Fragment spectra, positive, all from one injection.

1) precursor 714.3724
115.054 [69] [C9H7+] 131.049 [11] [C9H7O+] 161.096 [18] [C11H13O+] 189.091 [9] [C12H13O2+] 209.097 [56] [C15H13O+] 210.100 [9] 227.106 [12] [C15H15O2+] 249.114 [7] [C14H17O4+] 265.159 [21] [C19H21O+] 275.140 [11] [C20H19O+] 283.169 [16] [C19H23O2+] 293.154 [44] [C20H21O2+] 294.157 [10] 311.165 [100] [C20H23O3+] 312.167 [23] 371.184 [9] [C22H27O5+] 637.313 [24] [C40H45O7+ (loss of C2H7NO2)] 638.318 [11]
C42H52NO9+; most likely C42H48O9 as [M+NH4]+. No structure assigned. Estimated probability 0.84. RT = 592 s

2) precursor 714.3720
115.054 [69] [C9H7+] 131.049 [11] [C9H7O+] 161.096 [18] [C11H13O+] 189.091 [9] [C12H13O2+] 209.096 [58] [C15H13O+] 210.100 [9] 227.107 [12] [C15H15O2+] 249.114 [7] 265.159 [21] [C19H21O+] 275.141 [10] [C20H19O+] 283.169 [15] [C19H23O2+] 293.153 [42] [C20H21O2+] 294.157 [9] 311.164 [100] [C20H23O3+] 312.167 [21] 371.185 [9] [C22H27O5+] 637.313 [23] [C40H45O7+ (loss of C2H7NO2)] 638.318 [11]
C42H52NO9+; most likely C42H48O9 as [M+NH4]+. No structure assigned. Estimated probability 0.84. RT = 592 s

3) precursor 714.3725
115.054 [79] [C9H7+] 131.049 [12] [C9H7O+] 161.097 [21] [C11H13O+] 189.091 [10] [C12H13O2+] 209.097 [61] [C15H13O+] 210.100 [10] 227.107 [12] [C15H15O2+] 249.114 [8] [C14H17O4+] 265.158 [21] [C19H21O+] 275.141 [12] [C20H19O+] 283.169 [16] [C19H23O2+] 293.154 [45] [C20H21O2+] 294.157 [10] 311.164 [100] [C20H23O3+] 312.167 [21] 371.184 [9] [C22H27O5+] 637.314 [21] [C40H45O7+ (loss of C2H7NO2)] 638.316 [9]
C42H52NO9+; most likely C42H48O9 as [M+NH4]+. No structure assigned. Estimated probability 0.84. RT = 593 s

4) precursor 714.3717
115.054 [79] [C9H7+] 116.058 [7] 131.049 [11] [C9H7O+] 161.097 [17] [C11H13O+] 189.092 [11] [C12H13O2+] 209.097 [64] [C15H13O+] 210.099 [10] 227.108 [10] [C15H15O2+] 265.159 [20] [C19H21O+] 275.140 [10] [C20H19O+] 283.169 [16] [C19H23O2+] 293.153 [46] [C20H21O2+] 294.157 [9] 311.164 [100] [C20H23O3+] 312.167 [21] 371.184 [9] [C22H27O5+] 637.314 [22] [C40H45O7+ (loss of C2H7NO2)] 638.316 [10]
C42H52NO9+; most likely C42H48O9 as [M+NH4]+. No structure assigned. Estimated probability 0.84. RT = 594 s

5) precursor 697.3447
115.054 [100] [C9H7+] 116.057 [12] 131.049 [14] [C9H7O+] 209.096 [52] [C15H13O+] 235.148 [16] [C18H19+] 249.165 [17] [C19H21+] 265.158 [12] [C19H21O+] 277.159 [62] [C20H21O+] 278.161 [14] 293.152 [27] [C20H21O2+] 295.170 [19] 311.163 [52] [C20H23O3+] 337.178 [11] [C22H25O3+] 377.212 [13] 563.279 [11] [C37H39O5+] 637.314 [12] [C40H45O7+ (loss of C2H4O2)] 663.327 [37] 664.336 [16]
Best ion formula, uncertain: C42H49O9+. Estimated probability 0.61. RT = 594 s

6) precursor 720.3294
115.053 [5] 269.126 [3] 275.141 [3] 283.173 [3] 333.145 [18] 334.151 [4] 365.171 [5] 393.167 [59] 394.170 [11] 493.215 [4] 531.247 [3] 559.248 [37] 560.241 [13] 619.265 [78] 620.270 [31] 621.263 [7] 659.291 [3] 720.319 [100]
Ranked ion formulas (unconfirmed): C29H54NO19+ (score 0.08, explains 100%). RT = 595 s

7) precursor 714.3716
115.054 [80] [C9H7+] 116.057 [7] 131.049 [10] [C9H7O+] 161.095 [18] [C11H13O+] 189.091 [8] [C12H13O2+] 209.096 [58] [C15H13O+] 210.101 [9] 227.107 [10] [C15H15O2+] 265.159 [20] [C19H21O+] 275.141 [10] [C20H19O+] 283.169 [15] [C19H23O2+] 293.154 [43] [C20H21O2+] 294.157 [7] 311.163 [100] [C20H23O3+] 312.167 [21] 371.184 [10] [C22H27O5+] 637.315 [22] [C40H45O7+ (loss of C2H7NO2)] 638.318 [9]
C42H52NO9+; most likely C42H48O9 as [M+NH4]+. No structure assigned. Estimated probability 0.84. RT = 595 s

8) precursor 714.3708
115.054 [71] [C9H7+] 131.050 [10] [C9H7O+] 161.096 [19] [C11H13O+] 189.091 [10] [C12H13O2+] 209.097 [56] [C15H13O+] 210.100 [9] 227.106 [10] [C15H15O2+] 249.114 [7] 265.159 [20] [C19H21O+] 275.142 [9] [C20H19O+] 283.168 [14] [C19H23O2+] 293.152 [40] [C20H21O2+] 311.164 [100] [C20H23O3+] 312.166 [19] 353.177 [7] 371.184 [10] [C22H27O5+] 637.313 [17] [C40H45O7+ (loss of C2H7NO2)] 638.318 [10]
C42H52NO9+; most likely C42H48O9 as [M+NH4]+. No structure assigned. Estimated probability 0.84. RT = 597 s

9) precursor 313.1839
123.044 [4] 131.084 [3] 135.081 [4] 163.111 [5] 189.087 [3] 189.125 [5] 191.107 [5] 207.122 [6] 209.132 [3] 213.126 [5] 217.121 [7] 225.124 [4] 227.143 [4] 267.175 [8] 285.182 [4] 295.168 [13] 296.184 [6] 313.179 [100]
Precursor loses CH2O2 to 267.175. RT = 598 s

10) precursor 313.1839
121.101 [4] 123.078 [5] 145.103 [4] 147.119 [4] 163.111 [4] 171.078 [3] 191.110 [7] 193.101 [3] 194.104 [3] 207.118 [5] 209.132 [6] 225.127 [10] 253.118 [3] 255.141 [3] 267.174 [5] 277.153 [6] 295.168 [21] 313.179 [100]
Not annotated. RT = 614 s

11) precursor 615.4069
119.086 [38] [C9H11+] 123.115 [17] [C9H15+] 149.103 [20] 161.092 [19] [C6H13N2O3+] 169.097 [24] [C8H13N2O2+] 197.137 [26] 201.132 [20] 203.097 [16] 243.148 [20] [C15H19N2O+] 277.155 [50] [C15H21N2O3+] 294.131 [26] [C15H20NO5+] 295.170 [100] 296.181 [17] 313.181 [91] 337.185 [18] 355.196 [25] 356.186 [20] [C21H26NO4+] 395.183 [22] [C19H27N2O7+]
Best ion formula, uncertain: C35H55N2O7+. Another ion of the same compound would help confirm this. Estimated probability 0.73. RT = 615 s

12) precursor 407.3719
95.087 [21] [C7H11+] 109.100 [100] [C8H13+] 121.100 [20] [C9H13+] 123.120 [40] 149.132 [53] [C11H17+] 161.130 [23] 163.148 [58] [C12H19+] 173.129 [19] 175.148 [23] [C13H19+] 187.150 [31] [C14H19+] 189.165 [41] [C14H21+] 191.179 [46] [C14H23+] 201.161 [21] 203.180 [52] [C15H23+] 205.193 [31] [C15H25+] 217.193 [51] [C16H25+] 229.192 [20] 245.225 [20] [C18H29+]
Composition C30H47+; not identified further. This scan alone may not settle the call. Estimated probability 0.98. RT = 616 s

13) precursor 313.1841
121.065 [23] [C8H9O+] 123.081 [36] [C8H11O+] 163.111 [29] [C11H15O+] 171.083 [27] 191.107 [25] [C12H15O2+] 197.132 [23] [C15H17+] 199.114 [19] 207.117 [45] [C16H15+] 211.112 [27] [C15H15O+] 217.125 [19] 225.127 [46] [C16H17O+ (loss of C4H8O2)] 239.182 [21] 253.121 [24] [C17H17O2+ (loss of C3H8O)] 267.174 [59] [C19H23O+ (loss of CH2O2)] 277.159 [38] [C20H21O+ (loss of 2 H2O)] 285.185 [33] [C19H25O2+ (loss of CO)] 295.168 [100] 296.176 [26]
Best ion formula, uncertain: C20H25O3+. Estimated probability 0.74. RT = 628 s

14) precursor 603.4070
83.050 [16] [C5H7O+] 107.050 [16] [C7H7O+] 133.064 [39] [C9H9O+] 195.119 [12] 226.128 [13] [C8H20NO6+] 239.103 [12] [C11H15N2O4+] 249.156 [13] 253.118 [21] [C12H17N2O4+] 267.175 [33] [C19H23O+] 267.210 [15] [C20H27+] 277.162 [49] [C13H25O6+] 278.158 [13] [C12H24NO6+] 293.152 [12] 295.170 [100] 296.170 [24] 311.161 [37] 313.179 [86] 314.184 [14]
Best ion formula, uncertain: C34H55N2O7+. Another ion of the same compound would help confirm this. Estimated probability 0.70. RT = 630 s

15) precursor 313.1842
121.064 [21] [C8H9O+] 123.081 [32] [C8H11O+] 163.111 [27] [C11H15O+] 171.080 [18] [C12H11O+] 181.101 [18] [C14H13+] 197.132 [19] [C15H17+] 199.114 [18] 207.119 [36] 209.133 [19] [C16H17+] 211.111 [25] [C15H15O+] 212.120 [19] 225.128 [43] [C16H17O+ (loss of C4H8O2)] 249.164 [19] [C19H21+ (loss of CH2O2 + H2O)] 253.124 [31] [C17H17O2+ (loss of C3H8O)] 267.174 [53] [C19H23O+ (loss of CH2O2)] 277.158 [29] [C20H21O+ (loss of 2 H2O)] 285.185 [27] [C19H25O2+ (loss of CO)] 295.168 [100]
Best ion formula, uncertain: C20H25O3+. Estimated probability 0.74. RT = 630 s

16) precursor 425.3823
95.085 [13] [C7H11+] 109.101 [19] [C8H13+] 123.116 [34] [C9H15+] 137.131 [9] [C10H17+] 179.179 [10] [C13H23+] 215.180 [12] [C16H23+] 227.181 [10] [C17H23+] 229.195 [46] [C17H25+] 241.195 [23] [C18H25+] 245.190 [10] [C17H25O+] 247.206 [67] [C17H27O+] 248.209 [15] 259.206 [47] [C18H27O+] 260.208 [9] 273.222 [10] [C19H29O+] 407.366 [32] [C30H47+ (loss of H2O)] 408.369 [9] 425.376 [100] [C30H49O+ precursor]
Composition C30H49O+; not identified further. This scan alone may not settle the call. Estimated probability 0.97. RT = 630 s

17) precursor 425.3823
109.100 [17] [C8H13+] 123.117 [34] [C9H15+] 137.132 [8] [C10H17+] 179.180 [10] [C13H23+] 215.181 [9] [C16H23+] 227.180 [9] [C17H23+] 229.195 [40] [C17H25+] 241.196 [19] [C18H25+] 245.190 [7] [C17H25O+] 247.206 [63] [C17H27O+] 248.209 [14] 259.205 [43] [C18H27O+] 260.210 [10] 273.221 [10] [C19H29O+] 283.239 [8] [C21H31+] 407.366 [27] [C30H47+ (loss of H2O)] 408.370 [8] 425.376 [100] [C30H49O+ precursor]
Composition C30H49O+; not identified further. This scan alone may not settle the call. Estimated probability 0.91. RT = 632 s

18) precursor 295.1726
135.080 [4] [C9H11O+] 157.067 [7] 161.060 [5] [C10H9O2+] 197.098 [6] [C14H13O+ (loss of C6H10O)] 207.115 [6] [C16H15+ (loss of C4H8O2)] 211.076 [5] [C14H11O2+ (loss of C6H12)] 211.114 [7] 212.122 [5] 225.128 [10] [C16H17O+ (loss of C4H6O)] 235.110 [4] [C17H15O+ (loss of C3H8O)] 239.108 [11] [C16H15O2+ (loss of C4H8)] 239.146 [7] 249.167 [5] 253.124 [7] [C17H17O2+ (loss of C3H6)] 267.175 [24] [C19H23O+ (loss of CO)] 277.158 [17] [C20H21O+ (loss of H2O)] 278.160 [4] 295.169 [100]
Best ion formula, uncertain: C20H23O2+. Estimated probability 0.80. RT = 633 s

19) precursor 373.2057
123.079 [8] [C8H11O+] 133.100 [5] [C10H13+] 175.077 [5] [C11H11O2+] 177.089 [6] [C11H13O2+] 199.111 [6] [C14H15O+] 207.115 [6] [C16H15+] 211.111 [6] [C15H15O+] 217.123 [24] [C14H17O2+] 225.126 [10] [C16H17O+] 253.122 [7] [C17H17O2+] 267.173 [16] [C19H23O+] 277.156 [7] [C20H21O+ (loss of C2H8O4)] 295.168 [54] 296.172 [10] 313.178 [100] 314.181 [24] 315.188 [5] 355.189 [8] [C22H27O4+ (loss of H2O)]
C22H29O5+; most likely C22H28O5 as [M+H]+. No structure assigned. Estimated probability 0.71. RT = 634 s

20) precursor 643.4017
88.077 [100] [C4H10NO+] 95.099 [16] 102.090 [39] [C5H12NO+] 115.053 [48] [C9H7+] 116.061 [28] 125.094 [18] [C8H13O+] 157.099 [21] [C12H13+] 185.096 [22] [C13H13O+] 222.135 [18] 253.115 [19] 263.131 [17] 267.142 [22] [C11H23O7+] 267.171 [42] 277.157 [27] [C20H21O+] 295.167 [74] 296.174 [41] 313.185 [50] 643.393 [22] [C36H55N2O8+ precursor]
Best ion formula, uncertain: C36H55N2O8+. Another ion of the same compound would help confirm this. Estimated probability 0.50. RT = 637 s

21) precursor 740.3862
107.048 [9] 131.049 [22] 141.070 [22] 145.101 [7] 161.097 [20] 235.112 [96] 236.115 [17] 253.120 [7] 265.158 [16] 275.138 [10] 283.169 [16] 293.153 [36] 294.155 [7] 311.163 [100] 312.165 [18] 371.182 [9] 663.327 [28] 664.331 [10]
Ranked ion formulas (unconfirmed): C37H58NO14+ (score 0.13, explains 100%). RT = 641 s

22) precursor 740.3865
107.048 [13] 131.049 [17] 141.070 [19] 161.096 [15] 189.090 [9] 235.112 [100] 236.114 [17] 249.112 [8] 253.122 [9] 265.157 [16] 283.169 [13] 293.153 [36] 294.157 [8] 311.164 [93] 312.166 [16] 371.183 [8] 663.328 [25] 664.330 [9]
Ranked ion formulas (unconfirmed): C37H58NO14+ (score 0.13, explains 100%). RT = 641 s

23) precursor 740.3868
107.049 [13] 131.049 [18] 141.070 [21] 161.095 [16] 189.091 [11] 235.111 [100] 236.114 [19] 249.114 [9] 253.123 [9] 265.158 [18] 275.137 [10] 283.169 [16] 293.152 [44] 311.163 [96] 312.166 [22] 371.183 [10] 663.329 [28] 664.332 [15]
Ranked ion formulas (unconfirmed): C37H58NO14+ (score 0.15, explains 100%). RT = 642 s

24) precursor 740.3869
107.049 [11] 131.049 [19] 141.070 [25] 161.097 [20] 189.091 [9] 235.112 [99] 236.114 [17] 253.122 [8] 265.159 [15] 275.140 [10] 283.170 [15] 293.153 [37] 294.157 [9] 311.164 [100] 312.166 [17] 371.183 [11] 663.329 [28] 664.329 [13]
Ranked ion formulas (unconfirmed): C37H58NO14+ (score 0.15, explains 100%). RT = 643 s

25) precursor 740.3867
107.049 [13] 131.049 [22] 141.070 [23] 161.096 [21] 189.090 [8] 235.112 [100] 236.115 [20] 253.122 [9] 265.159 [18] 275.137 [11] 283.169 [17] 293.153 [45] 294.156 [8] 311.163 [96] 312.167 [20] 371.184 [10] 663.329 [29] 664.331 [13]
Ranked ion formulas (unconfirmed): C37H58NO14+ (score 0.15, explains 100%). RT = 643 s

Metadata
Organism or sample type: Euphorbia abdelkuri
Mass spectrometer: Maxis II q-TOF
Preparation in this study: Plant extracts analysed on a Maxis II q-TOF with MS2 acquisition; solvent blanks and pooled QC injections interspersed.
Study: Various plant parts
Tags: Euphorbia, LC-MS
Repository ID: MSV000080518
